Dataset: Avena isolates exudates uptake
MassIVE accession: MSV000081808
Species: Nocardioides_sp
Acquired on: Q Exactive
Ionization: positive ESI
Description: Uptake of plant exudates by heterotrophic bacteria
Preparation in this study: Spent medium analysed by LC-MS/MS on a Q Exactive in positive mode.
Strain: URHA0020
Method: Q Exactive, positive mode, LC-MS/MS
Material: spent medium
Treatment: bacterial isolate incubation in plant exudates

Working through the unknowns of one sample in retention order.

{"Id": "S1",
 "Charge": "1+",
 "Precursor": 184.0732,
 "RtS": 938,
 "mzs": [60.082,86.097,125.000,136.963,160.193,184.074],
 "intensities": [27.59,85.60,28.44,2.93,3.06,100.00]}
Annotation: By mass alone: 86.097 C5H12N+, 60.082 C3H10N+.

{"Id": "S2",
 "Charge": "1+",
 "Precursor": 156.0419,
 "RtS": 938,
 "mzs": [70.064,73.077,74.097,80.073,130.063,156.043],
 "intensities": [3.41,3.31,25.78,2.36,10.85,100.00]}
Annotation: No confident match or formula.

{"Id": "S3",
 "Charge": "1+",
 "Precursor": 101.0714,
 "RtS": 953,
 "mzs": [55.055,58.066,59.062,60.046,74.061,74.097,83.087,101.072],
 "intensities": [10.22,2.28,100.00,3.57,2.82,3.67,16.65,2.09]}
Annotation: By mass alone: 59.062 C2H7N2+, 55.055 C4H7+.
